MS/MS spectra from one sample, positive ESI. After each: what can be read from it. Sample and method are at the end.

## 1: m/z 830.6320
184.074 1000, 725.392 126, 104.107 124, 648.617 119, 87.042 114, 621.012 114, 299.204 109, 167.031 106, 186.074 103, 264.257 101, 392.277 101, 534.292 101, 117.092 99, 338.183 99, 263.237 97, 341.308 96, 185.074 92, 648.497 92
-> By mass alone: 117.092 C6H13O2+, 104.107 C5H14NO+. RT 476 s.

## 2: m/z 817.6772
184.072 1000 C5H15NO4P+, 186.080 135, 268.771 131, 760.495 108, 189.076 94, 126.138 85, 257.043 78, 393.345 76 C24H45N2O2+, 185.078 74, 171.180 70, 229.112 66, 473.197 66, 491.400 65 C26H56N2O4P+, 554.307 65, 644.604 65, 380.380 61, 560.596 60, 397.028 59
-> Tentatively the lipid PC O-38:2 (C46H90NO7P, [M+NH4]+). (p = 0.58). RT 485 s.

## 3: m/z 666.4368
184.073 1000 C5H15NO4P+, 666.432 142 precursor, 547.357 123, 488.305 109, 387.234 94, 184.107 91, 298.194 82, 305.099 82, 213.965 75, 546.350 75, 104.117 72, 226.938 72, 431.136 72, 167.085 71 C13H11+, 176.052 71, 185.074 70, 487.277 70, 86.102 68
-> Best ion formula, uncertain: C33H65NO10P+. (p = 0.58). RT 444 s.

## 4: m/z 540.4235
340.321 1000 C21H42NO2+, 283.263 308 C18H35O2+, 341.324 269, 264.266 226 C18H34N+, 102.093 184 C5H12NO+, 284.273 163, 363.255 119, 266.277 112, 540.426 110 precursor, 366.332 109, 285.266 106, 257.266 103, 123.117 95 C9H15+, 478.252 91, 283.295 87, 286.284 87, 537.370 87, 252.793 86
-> Best ion formula, uncertain: C31H58NO6+. This scan alone may not settle the call. (p = 0.80). RT 470 s.

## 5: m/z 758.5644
184.074 1000 C5H15NO4P+, 185.076 134, 758.570 130 precursor, 242.282 108, 125.015 93, 176.041 84, 490.154 83, 228.150 81, 183.124 79, 210.978 79, 685.029 79, 129.102 77, 490.273 77, 96.919 73, 427.208 73, 563.117 73, 553.596 72 C37H77O2+, 681.314 68
-> Best ion formula, uncertain: C42H81NO8P+. (p = 0.55). RT 430 s.

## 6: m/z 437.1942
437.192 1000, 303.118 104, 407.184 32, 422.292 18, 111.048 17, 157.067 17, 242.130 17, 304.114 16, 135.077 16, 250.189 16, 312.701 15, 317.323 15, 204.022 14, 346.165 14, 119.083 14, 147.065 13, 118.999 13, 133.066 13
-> Best ion formula, uncertain: C24H30NaO6+. RT 366 s.

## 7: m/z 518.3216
459.247 1000 C21H41NaO7P+, 104.107 460 C5H14NO+, 313.274 331 C19H37O3+, 146.982 307 C2H5NaO4P+, 460.248 216, 202.108 148 C9H16NO4+, 184.074 146, 285.138 113, 98.983 112, 249.247 104, 115.912 103, 461.249 103, 304.003 102, 148.985 97, 139.938 96, 105.109 94, 401.210 93, 416.229 93
-> Ion C24H50NNaO7P+, likely [M+Na]+ of C24H50NO7P; structure open. Likely class: Glycerophospholipids. (p = 1.00). RT 404 s.

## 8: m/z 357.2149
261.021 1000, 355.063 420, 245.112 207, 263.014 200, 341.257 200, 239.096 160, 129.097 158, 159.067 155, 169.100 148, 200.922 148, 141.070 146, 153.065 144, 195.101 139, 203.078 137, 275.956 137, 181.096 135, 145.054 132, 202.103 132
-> Best ion formula, uncertain: C16H29N4O5+. This spectrum alone may not be enough to confirm it. Some main peaks are unassigned, so the spectrum may be mixed. RT 223 s.

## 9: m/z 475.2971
251.047 1000 C12H12O4P+, 307.110 966 C16H20O4P+, 363.172 569 C20H28O4P+, 252.051 272, 364.176 148, 308.112 145, 164.982 115, 167.106 111, 233.037 111, 185.082 109, 208.990 107, 117.088 105, 195.221 103, 170.154 102, 251.985 102, 75.068 98, 109.102 98 C8H13+, 250.976 96
-> Best ion formula, uncertain: C28H44O4P+. Likely class: Organic phosphoric acids and derivatives. (p = 0.84). RT 493 s.
Ranked candidates for C28H43O4P [M+H]+: CC(C)(C)CC(C)(C)c1ccc(OP(=O)(O)Oc2ccc(C(C)(C)CC(C)(C)C)cc2)cc1: 0.18 | bis(4-tert-butylphenyl) 2-ethylhexyl phosphate, CCCCC(CC)COP(=O)(Oc1ccc(C(C)(C)C)cc1)Oc1ccc(C(C)(C)C)cc1: 0.15 | bis(2,4-ditert-butylphenyl) hydrogen phosphate, CC(C)(C)c1ccc(OP(=O)(O)Oc2ccc(C(C)(C)C)cc2C(C)(C)C)c(C(C)(C)C)c1: 0.08 | something else: 0.59

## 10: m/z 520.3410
184.074 1000 C5H15NO4P+, 124.997 233, 185.075 110, 120.965 80, 207.178 76, 443.277 75, 245.012 69, 86.097 68 C5H12N+, 165.123 64, 294.045 64, 101.025 62 C4H5O3+, 259.134 62 C16H19O3+, 337.273 62 C21H37O3+, 464.262 62, 106.045 61, 238.022 60, 258.115 60 C15H16NO3+, 167.978 59
-> Tentatively the lipid LPC 18:2 (C26H50NO7P, [M+H]+). (p = 0.58). RT 387 s.

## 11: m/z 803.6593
184.072 1000 C5H15NO4P+, 801.602 147, 185.077 130, 538.324 108, 452.321 102, 218.002 89, 127.146 87, 238.227 82, 586.719 79, 623.511 78 C33H72N2O6P+, 263.027 75, 325.330 74, 456.967 74, 722.386 74, 235.053 70, 603.531 70, 664.630 70, 177.114 69
-> Composition C45H92N2O7P+; not identified further. This scan alone may not settle the call. (p = 0.91). RT 501 s.

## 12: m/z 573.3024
313.273 1000 C19H37O3+, 314.277 194, 98.983 178, 239.241 178, 155.012 169, 240.250 112, 258.946 103, 261.037 102, 335.071 96 C9H20O11P+, 173.025 91, 146.172 89, 109.106 86, 123.115 82, 315.277 81, 85.098 77, 257.250 77, 318.063 74, 437.204 74
-> Likely the lipid LPI 16:0 (C25H49O12P, [M+H]+). (p = 0.72). RT 388 s.

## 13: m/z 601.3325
341.304 1000 C21H41O3+, 342.305 166, 277.215 102 C18H29O2+, 285.281 96 C18H37O2+, 362.308 96, 317.073 94, 376.243 89, 157.015 87, 176.987 87, 377.165 85, 261.045 83, 98.989 80, 343.312 80, 285.175 79, 272.099 76, 367.129 76, 485.254 73 C21H42O10P+, 405.273 72
-> Tentatively the lipid LPI 18:0 (C27H53O12P, [M+H]+). (p = 0.61). RT 423 s.

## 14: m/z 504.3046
461.263 1000 C21H43NaO7P+, 341.305 277 C21H41O3+, 195.000 236, 120.967 174, 443.250 173 C21H41NaO6P+, 463.263 156, 444.255 125, 279.148 99, 93.072 98, 320.141 91, 340.963 90, 259.739 88, 122.974 86, 176.993 86 C3H7NaO5P+, 342.302 86 C20H40NO3+, 98.985 85, 445.271 78, 462.340 78
-> Likely the lipid LPE 18:0 (C23H48NO7P, [M+Na]+). (p = 0.82). RT 441 s.

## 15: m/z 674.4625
323.186 1000 C18H27O5+, 267.122 771 C14H19O5+, 415.177 534, 471.236 428, 527.301 341, 324.190 242, 489.248 229 C27H37O8+, 490.250 216, 379.245 205 C22H35O5+, 433.184 194 C23H29O8+, 163.113 157 C11H15O+, 472.247 154, 545.301 120, 416.174 119, 184.075 113 C12H10NO+, 259.164 106, 583.352 99, 83.049 93 C5H7O+
-> [M+NH4]+ of C39H60O8, probably CC(C)(C)c1cc(CCC(=O)OCC(CO)(CO)COC(=O)CCc2cc(C(C)(C)C)c(O)c(C(C)(C)C)c2)cc(C(C)(C)C)c1O. (p = 0.75). RT 512 s.
Ranked candidates for C39H60O8 [M+NH4]+: CC(C)(C)c1cc(CCC(=O)OCC(CO)(CO)COC(=O)CCc2cc(C(C)(C)C)c(O)c(C(C)(C)C)c2)cc(C(C)(C)C)c1O: 0.75 | something else: 0.25

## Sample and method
Source given for the study: Homo sapiens
Instrument: maXis
Preparation in this study: Isolates cultured in artificial sputum medium in multiwell plates, extracted and analysed by LC-MS/MS on a maXis qTOF.
Medium: artificial sputum medium
Material: culture
Data set: CF Strains ASM Media
Tags: Cystic Fibrosis, isolates, pathogen
